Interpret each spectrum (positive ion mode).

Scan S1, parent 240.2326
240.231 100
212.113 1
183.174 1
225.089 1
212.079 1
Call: Composition C15H30NO+; not identified further. Possibly formed in the source. Retention 7.5 min.

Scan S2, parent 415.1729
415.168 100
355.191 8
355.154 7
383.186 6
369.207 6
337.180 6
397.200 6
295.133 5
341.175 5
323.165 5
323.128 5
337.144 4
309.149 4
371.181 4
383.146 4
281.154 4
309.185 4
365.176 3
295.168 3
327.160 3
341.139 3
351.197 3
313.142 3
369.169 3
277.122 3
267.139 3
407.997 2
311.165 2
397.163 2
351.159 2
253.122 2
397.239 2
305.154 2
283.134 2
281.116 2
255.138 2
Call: Losses from the precursor: CH4O to 383.146, CO2 to 371.181. Retention 8.1 min.

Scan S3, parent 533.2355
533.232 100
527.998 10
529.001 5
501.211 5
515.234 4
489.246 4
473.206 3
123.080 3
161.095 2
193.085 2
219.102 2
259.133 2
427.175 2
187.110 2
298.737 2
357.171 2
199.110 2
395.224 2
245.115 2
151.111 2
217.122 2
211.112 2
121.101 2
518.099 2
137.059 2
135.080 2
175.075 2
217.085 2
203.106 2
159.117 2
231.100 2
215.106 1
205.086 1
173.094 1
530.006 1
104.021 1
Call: Composition C26H38NaO10+; not identified further. This scan alone may not settle the call. Retention 8.2 min.

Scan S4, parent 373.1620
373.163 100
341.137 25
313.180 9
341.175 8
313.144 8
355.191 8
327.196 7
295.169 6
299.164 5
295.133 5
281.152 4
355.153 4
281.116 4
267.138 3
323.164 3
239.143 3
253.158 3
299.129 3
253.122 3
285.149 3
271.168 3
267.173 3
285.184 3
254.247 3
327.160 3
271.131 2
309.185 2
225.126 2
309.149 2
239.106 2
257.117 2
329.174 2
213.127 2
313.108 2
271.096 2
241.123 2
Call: Best ion formula, uncertain: C21H25O6+. Possibly formed in the source. Retention 8.4 min.
Peaks: 213.127 C15H17O+; 225.126 C16H17O+; 239.106 C16H15O2+; 239.143 C17H19O+; 253.122 C17H17O2+; 253.158 C18H21O+; 257.117 C16H17O3+; 267.138 C18H19O2+; 267.173 C19H23O+; 271.096 C16H15O4+; 271.131 C17H19O3+; 271.168 C18H23O2+; 281.116 C18H17O3+ loss of C3H8O3; 281.152 C19H21O2+ loss of C2H4O4; 285.184 C19H25O2+ loss of C2O4; 295.133 C19H19O3+ loss of C2H6O3; 295.169 C20H23O2+ loss of CH2O4; 329.174 C20H25O4+ loss of CO2; 341.137 C20H21O5+ loss of CH4O; 355.153 C21H23O5+ loss of H2O; 373.163 C21H25O6+ precursor

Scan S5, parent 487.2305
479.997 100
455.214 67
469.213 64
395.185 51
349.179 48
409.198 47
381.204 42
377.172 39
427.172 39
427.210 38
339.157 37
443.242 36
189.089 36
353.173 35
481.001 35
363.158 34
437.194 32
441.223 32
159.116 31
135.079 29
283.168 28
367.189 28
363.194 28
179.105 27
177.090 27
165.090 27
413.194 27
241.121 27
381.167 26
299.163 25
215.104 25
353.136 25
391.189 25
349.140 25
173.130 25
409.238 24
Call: Losses from the precursor: CH2O2 to 441.223. Small ions: 159.116 C12H15+. Retention 8.4 min.

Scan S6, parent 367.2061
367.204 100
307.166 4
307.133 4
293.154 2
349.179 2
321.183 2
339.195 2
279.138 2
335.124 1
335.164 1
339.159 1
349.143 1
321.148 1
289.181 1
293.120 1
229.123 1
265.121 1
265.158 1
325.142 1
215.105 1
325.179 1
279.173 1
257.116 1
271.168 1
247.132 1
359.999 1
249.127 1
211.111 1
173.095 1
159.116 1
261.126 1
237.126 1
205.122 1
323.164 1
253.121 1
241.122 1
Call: Small ions: 159.116 C12H15+. Retention 8.6 min.

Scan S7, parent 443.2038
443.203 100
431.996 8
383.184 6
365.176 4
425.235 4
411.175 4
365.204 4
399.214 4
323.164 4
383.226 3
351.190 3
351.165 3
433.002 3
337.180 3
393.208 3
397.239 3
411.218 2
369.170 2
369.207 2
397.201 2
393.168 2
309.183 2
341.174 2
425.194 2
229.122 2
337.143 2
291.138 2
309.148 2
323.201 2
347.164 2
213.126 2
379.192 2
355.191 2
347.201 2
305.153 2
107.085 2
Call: Best ion formula, uncertain: C25H31O7+. Possibly formed in the source. Retention 8.7 min.

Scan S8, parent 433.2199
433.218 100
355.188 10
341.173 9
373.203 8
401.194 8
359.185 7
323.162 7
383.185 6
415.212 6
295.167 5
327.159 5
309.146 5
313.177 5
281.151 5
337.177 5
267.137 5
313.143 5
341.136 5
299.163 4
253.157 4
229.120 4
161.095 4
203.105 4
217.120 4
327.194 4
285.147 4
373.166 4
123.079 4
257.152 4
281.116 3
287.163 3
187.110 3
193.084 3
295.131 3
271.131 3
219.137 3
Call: Best ion formula, uncertain: C24H33O7+. This scan alone may not settle the call. Retention 8.7 min.
Peaks: 161.095 C11H13O+; 193.084 C11H13O3+; 203.105 C13H15O2+; 219.137 C14H19O2+; 253.157 C18H21O+; 257.152 C17H21O2+; 267.137 C18H19O2+; 281.151 C19H21O2+; 285.147 C18H21O3+; 287.163 C18H23O3+; 295.167 C20H23O2+; 299.163 C19H23O3+; 313.143 C19H21O4+; 313.177 C20H25O3+; 323.162 C21H23O3+; 327.159 C20H23O4+; 327.194 C21H27O3+; 337.177 C22H25O3+ loss of C2H8O4; 341.173 C21H25O4+ loss of C3H8O3; 355.188 C22H27O4+ loss of C2H6O3; 383.185 C23H27O5+ loss of CH6O2; 401.194 C23H29O6+ loss of CH4O; 433.218 C24H33O7+ precursor

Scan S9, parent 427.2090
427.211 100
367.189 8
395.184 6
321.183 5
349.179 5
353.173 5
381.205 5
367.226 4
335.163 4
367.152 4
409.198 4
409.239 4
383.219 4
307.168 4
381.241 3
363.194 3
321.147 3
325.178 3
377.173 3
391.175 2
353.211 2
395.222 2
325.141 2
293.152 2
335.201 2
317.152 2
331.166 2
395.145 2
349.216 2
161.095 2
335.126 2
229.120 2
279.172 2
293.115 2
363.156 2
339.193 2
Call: Best ion formula, uncertain: C25H31O6+. This ion alone may not settle the call. Retention 8.9 min.
Peaks: 161.095 C11H13O+; 293.115 C19H17O3+; 293.152 C20H21O2+; 307.168 C21H23O2+; 317.152 C22H21O2+; 321.147 C21H21O3+; 321.183 C22H25O2+; 325.141 C20H21O4+; 325.178 C21H25O3+; 335.163 C22H23O3+ loss of C3H8O3; 339.193 C22H27O3+ loss of C3H4O3; 349.179 C23H25O3+ loss of C2H6O3; 349.216 C24H29O2+ loss of CH2O4; 353.173 C22H25O4+ loss of C3H6O2; 353.211 C23H29O3+ loss of C2H2O3; 363.194 C24H27O3+ loss of CH2O2 + H2O; 367.152 C22H23O5+ loss of C3H8O; 367.189 C23H27O4+ loss of C2H4O2; 377.173 C24H25O4+ loss of CH6O2; 381.205 C24H29O4+ loss of CH2O2; 383.219 C24H31O4+ loss of CO2; 395.184 C24H27O5+ loss of CH4O; 409.198 C25H29O5+ loss of H2O; 427.211 C25H31O6+ precursor

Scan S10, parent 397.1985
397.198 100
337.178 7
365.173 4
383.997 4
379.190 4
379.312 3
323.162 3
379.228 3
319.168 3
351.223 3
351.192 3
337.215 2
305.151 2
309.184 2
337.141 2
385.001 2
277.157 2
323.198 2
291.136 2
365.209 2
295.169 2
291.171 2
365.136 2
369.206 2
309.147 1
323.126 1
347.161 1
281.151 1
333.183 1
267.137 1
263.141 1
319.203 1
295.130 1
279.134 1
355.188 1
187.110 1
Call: Losses from the precursor: CH4O to 365.173, CH2O2 to 351.192, C2H4O2 to 337.178, C2H2O3 to 323.198. Retention 9.1 min.

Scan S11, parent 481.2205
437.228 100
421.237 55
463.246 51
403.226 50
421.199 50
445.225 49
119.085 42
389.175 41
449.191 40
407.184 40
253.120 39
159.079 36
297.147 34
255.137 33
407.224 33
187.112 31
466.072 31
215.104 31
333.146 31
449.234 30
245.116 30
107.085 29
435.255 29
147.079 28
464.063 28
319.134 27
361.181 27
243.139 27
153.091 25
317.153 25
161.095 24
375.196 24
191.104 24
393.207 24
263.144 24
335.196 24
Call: Losses from the precursor: C2H4O2 to 421.199. Small ions: 153.091 C9H13O2+, 119.085 C9H11+, 107.085 C8H11+. Retention 9.1 min.

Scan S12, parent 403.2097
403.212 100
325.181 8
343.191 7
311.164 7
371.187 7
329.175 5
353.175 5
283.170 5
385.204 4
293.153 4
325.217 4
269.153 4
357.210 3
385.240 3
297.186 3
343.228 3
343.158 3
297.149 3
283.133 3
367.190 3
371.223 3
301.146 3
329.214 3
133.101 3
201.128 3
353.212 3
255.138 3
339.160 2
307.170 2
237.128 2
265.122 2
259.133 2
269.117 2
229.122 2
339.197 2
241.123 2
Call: Composition C23H31O6+; not identified further. This scan alone may not settle the call. Retention 9.1 min.

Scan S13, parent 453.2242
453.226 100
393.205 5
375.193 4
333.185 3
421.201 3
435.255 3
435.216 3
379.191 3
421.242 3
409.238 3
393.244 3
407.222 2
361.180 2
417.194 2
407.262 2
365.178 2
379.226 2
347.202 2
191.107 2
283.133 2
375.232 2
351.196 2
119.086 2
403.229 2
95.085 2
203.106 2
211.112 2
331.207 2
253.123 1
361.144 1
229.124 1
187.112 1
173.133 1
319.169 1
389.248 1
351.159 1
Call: Small ions: 119.086 C9H11+, 95.085 C7H11+. Retention 9.3 min.

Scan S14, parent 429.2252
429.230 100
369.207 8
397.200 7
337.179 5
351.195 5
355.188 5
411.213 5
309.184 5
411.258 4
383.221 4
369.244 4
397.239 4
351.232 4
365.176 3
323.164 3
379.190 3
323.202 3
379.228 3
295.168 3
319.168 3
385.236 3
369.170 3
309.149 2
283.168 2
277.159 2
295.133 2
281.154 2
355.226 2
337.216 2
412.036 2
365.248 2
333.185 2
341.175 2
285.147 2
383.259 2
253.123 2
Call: Losses from the precursor: H2O to 411.213. Retention 9.4 min.

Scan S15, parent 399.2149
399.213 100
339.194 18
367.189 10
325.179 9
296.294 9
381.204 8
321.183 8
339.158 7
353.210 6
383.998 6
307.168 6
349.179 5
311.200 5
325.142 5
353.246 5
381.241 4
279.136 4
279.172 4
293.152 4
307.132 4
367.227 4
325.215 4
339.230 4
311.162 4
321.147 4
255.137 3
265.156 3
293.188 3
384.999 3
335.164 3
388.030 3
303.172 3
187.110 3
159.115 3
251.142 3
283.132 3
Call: Best ion formula, uncertain: C24H31O5+. Retention 9.4 min.
Peaks: 251.142 C18H19O+; 255.137 C17H19O2+; 265.156 C19H21O+; 279.136 C19H19O2+; 279.172 C20H23O+; 283.132 C18H19O3+; 293.152 C20H21O2+; 293.188 C21H25O+; 303.172 C22H23O+ loss of C2H8O4; 307.168 C21H23O2+ loss of C3H8O3; 311.162 C20H23O3+ loss of C4H8O2; 311.200 C21H27O2+ loss of C3H4O3; 321.147 C21H21O3+ loss of C3H10O2; 321.183 C22H25O2+ loss of C2H6O3; 325.142 C20H21O4+ loss of C4H10O; 325.179 C21H25O3+ loss of C3H6O2; 325.215 C22H29O2+ loss of C2H2O3; 335.164 C22H23O3+ loss of C2H8O2; 339.158 C21H23O4+ loss of C3H8O; 339.194 C22H27O3+ loss of C2H4O2; 349.179 C23H25O3+ loss of CH6O2; 353.210 C23H29O3+ loss of CH2O2; 367.189 C23H27O4+ loss of CH4O; 381.204 C24H29O4+ loss of H2O; 399.213 C24H31O5+ precursor
Structure candidates, most likely first: COC(=O)C1CC2=CC(=O)CCC2(C)C2=CCC3(C)C(CCC34CCC(=O)O4)C21 as [M+H]+, p=0.14; COC(=O)C1CC2=CC(=O)CCC2(C)C2C=CC3(C)C(CCC34CCC(=O)O4)C12 as [M+H]+, p=0.08; COC(=O)C1CC2=CC(=O)CCC2(C)C2C(O)CC3(C)C(CCC34CCC(=O)O4)C12 as [M+H-H2O]+, p=0.05; other, p=0.73

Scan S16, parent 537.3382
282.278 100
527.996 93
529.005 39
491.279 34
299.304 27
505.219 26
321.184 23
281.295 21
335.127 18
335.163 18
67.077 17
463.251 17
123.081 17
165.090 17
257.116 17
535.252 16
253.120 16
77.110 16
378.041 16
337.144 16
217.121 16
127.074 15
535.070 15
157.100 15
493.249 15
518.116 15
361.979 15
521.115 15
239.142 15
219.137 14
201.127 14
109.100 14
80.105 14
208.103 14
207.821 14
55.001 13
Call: Best ion formula, uncertain: C28H50NaO8+. This ion alone may not settle the call. Retention 9.6 min.

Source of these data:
Source given for the study: environmental samples
Acquired on: Q Exactive
This injection: setting: Eastern Tropical North Pacific, deep water (>500 m); material: deep seawater dissolved organic matter
Title: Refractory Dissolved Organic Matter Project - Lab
Tags: dissolved organic matter
